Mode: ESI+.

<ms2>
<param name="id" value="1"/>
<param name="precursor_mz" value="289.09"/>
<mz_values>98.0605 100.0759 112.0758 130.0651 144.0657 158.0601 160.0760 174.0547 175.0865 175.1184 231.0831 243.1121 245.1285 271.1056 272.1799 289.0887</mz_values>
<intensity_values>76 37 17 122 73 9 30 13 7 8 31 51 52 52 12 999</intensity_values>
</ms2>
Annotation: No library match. No confident formula. Fragments with one fitting formula: 144.0657 C6H10NO3+, 112.0758 C6H10NO+, 100.0759 C5H10NO+, 98.0605 C5H8NO+. Retention time: 2.0 min.

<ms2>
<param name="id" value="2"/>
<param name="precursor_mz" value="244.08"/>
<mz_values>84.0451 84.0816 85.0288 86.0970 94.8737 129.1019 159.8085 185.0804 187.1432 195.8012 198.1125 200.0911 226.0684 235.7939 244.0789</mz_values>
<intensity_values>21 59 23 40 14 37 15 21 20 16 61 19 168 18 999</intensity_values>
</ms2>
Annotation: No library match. No confident formula. Fragments with one fitting formula: 86.0970 C5H12N+, 85.0288 C4H5O2+, 84.0451 C4H6NO+. Commonly read as 86.0970 (leucine or isoleucine immonium), though other structures fit. Retention time: 2.1 min.

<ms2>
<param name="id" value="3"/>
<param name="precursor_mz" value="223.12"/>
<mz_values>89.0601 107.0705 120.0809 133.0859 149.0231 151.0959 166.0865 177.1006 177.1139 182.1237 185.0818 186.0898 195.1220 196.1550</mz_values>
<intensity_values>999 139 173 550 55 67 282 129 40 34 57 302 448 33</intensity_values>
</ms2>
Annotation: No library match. No confident formula. Fragments with one fitting formula: 120.0809 C8H10N+, 89.0601 C4H9O2+. Commonly read as 120.0809 (phenylalanine immonium), 89.0601 (polyethylene glycol unit), though other structures fit. Retention time: 2.1 min.

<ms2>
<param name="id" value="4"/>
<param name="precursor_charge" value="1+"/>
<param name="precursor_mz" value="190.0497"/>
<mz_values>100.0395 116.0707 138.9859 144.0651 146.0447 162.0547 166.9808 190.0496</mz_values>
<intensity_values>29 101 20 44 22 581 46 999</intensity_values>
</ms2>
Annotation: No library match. No confident formula. Fragments with one fitting formula: 116.0707 C5H10NO2+. Retention time: 2.1 min.

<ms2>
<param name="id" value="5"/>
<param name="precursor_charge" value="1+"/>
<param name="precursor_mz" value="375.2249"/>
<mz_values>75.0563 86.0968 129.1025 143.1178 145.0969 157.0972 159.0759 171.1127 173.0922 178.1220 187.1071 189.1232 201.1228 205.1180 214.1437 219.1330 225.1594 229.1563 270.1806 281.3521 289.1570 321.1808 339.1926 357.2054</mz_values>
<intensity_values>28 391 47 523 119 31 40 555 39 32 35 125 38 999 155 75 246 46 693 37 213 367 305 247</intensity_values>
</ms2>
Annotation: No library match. No confident formula. Fragments with one fitting formula: 145.0969 C6H13N2O2+, 143.1178 C7H15N2O+, 86.0968 C5H12N+. Commonly read as 86.0968 (leucine or isoleucine immonium), though other structures fit. Retention time: 2.2 min.

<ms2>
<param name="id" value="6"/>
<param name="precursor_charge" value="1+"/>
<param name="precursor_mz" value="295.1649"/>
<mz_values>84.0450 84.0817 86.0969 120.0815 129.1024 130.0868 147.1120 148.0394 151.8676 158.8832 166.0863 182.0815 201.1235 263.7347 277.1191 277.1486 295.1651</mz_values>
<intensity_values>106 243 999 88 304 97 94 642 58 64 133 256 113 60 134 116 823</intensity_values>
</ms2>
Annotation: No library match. No confident formula. Fragments with one fitting formula: 130.0868 C6H12NO2+, 129.1024 C6H13N2O+, 120.0815 C8H10N+, 86.0969 C5H12N+, 84.0450 C4H6NO+. Commonly read as 86.0969 (leucine or isoleucine immonium), though other structures fit. Retention time: 2.2 min.

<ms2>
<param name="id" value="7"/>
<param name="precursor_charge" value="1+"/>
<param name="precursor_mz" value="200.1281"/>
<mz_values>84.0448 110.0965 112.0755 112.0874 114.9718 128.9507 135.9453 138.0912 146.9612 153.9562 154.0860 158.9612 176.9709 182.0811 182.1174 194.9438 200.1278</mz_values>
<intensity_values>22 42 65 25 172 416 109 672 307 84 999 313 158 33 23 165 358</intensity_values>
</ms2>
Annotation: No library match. No confident formula. Fragments with one fitting formula: 138.0912 C8H12NO+. Retention time: 2.2 min.

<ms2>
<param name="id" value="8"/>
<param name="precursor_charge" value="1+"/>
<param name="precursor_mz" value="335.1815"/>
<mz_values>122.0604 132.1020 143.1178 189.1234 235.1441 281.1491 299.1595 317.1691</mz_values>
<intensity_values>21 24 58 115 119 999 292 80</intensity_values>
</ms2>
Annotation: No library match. No confident formula. Fragments with one fitting formula: 143.1178 C7H15N2O+. Retention time: 2.3 min.

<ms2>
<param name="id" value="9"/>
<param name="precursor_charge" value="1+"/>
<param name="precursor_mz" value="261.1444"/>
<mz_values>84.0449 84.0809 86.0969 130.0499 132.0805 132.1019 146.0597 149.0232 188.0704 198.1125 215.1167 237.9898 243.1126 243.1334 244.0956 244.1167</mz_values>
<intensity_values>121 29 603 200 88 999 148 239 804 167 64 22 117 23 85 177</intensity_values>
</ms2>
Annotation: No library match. No confident formula. Fragments with one fitting formula: 132.1019 C6H14NO2+, 130.0499 C5H8NO3+, 86.0969 C5H12N+, 84.0449 C4H6NO+. Commonly read as 86.0969 (leucine or isoleucine immonium), though other structures fit. Retention time: 2.3 min.

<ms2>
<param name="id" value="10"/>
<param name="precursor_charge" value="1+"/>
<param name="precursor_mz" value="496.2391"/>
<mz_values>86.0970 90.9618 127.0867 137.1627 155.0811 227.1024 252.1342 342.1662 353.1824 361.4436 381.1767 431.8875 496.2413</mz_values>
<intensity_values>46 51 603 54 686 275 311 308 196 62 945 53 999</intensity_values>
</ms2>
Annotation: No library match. No confident formula. Fragments with one fitting formula: 127.0867 C6H11N2O+. Retention time: 2.3 min.

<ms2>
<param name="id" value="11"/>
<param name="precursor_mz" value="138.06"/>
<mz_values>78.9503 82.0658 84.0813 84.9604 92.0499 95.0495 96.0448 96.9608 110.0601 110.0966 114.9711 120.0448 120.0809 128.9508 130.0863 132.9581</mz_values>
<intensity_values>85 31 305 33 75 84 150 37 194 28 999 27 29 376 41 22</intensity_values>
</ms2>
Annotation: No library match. No confident formula. Retention time: 2.3 min.

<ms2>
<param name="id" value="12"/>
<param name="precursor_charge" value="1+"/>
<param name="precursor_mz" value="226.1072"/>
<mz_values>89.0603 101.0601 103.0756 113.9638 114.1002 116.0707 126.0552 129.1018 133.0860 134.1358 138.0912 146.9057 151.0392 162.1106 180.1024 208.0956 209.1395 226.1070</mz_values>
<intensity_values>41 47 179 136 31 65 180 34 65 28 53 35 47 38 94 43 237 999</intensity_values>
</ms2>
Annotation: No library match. No confident formula. Fragments with one fitting formula: 138.0912 C8H12NO+, 133.0860 C6H13O3+, 126.0552 C6H8NO2+, 116.0707 C5H10NO2+, 103.0756 C5H11O2+, 101.0601 C5H9O2+, 89.0603 C4H9O2+. Commonly read as 133.0860 (polyethylene glycol unit), 89.0603 (polyethylene glycol unit), though other structures fit. Retention time: 2.3 min.

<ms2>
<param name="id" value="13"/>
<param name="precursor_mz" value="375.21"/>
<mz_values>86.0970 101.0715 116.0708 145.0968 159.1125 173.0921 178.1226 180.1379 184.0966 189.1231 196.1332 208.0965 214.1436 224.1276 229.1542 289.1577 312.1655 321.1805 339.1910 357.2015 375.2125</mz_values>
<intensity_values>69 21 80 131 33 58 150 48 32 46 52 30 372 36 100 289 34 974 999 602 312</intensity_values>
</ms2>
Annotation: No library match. No confident formula. Fragments with one fitting formula: 173.0921 C7H13N2O3+, 145.0968 C6H13N2O2+, 116.0708 C5H10NO2+, 86.0970 C5H12N+. Retention time: 2.4 min.

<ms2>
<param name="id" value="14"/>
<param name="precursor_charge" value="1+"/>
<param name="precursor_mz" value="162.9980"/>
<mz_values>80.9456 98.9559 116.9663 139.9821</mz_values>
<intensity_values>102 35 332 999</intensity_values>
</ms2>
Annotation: Reads as inorganic or metal-containing ion. Estimated probability 0.80. Retention time: 2.4 min.

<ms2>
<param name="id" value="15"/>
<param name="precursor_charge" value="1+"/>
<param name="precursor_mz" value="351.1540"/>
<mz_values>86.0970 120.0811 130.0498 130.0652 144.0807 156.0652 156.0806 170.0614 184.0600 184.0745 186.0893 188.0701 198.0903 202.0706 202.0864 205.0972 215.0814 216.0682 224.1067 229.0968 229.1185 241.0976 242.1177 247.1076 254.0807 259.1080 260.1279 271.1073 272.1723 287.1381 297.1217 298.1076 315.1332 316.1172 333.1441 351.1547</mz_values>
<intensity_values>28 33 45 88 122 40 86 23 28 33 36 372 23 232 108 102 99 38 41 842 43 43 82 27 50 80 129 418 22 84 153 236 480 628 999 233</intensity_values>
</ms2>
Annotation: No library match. No confident formula. Fragments with one fitting formula: 156.0806 C11H10N+, 144.0807 C10H10N+, 130.0652 C9H8N+. Retention time: 2.4 min.

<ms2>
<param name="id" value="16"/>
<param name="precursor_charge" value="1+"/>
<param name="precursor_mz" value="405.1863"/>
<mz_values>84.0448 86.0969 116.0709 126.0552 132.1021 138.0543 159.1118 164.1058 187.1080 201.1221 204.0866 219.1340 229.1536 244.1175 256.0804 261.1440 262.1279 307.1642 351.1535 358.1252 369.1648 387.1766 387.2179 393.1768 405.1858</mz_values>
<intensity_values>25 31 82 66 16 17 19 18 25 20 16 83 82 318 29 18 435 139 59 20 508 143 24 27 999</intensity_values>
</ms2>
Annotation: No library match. No confident formula. Fragments with one fitting formula: 126.0552 C6H8NO2+, 116.0709 C5H10NO2+, 86.0969 C5H12N+. Retention time: 2.4 min.

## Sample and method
Organism: Homo sapiens
MS platform: Q Exactive
Study design: Fecal samples from participants of a citizen-science gut microbiome project (American Gut and UK gut) were analysed by mass spectrometry.
Sample metadata: material: feces; method: Q Exactive
Study: AMG SeedGrant
MassIVE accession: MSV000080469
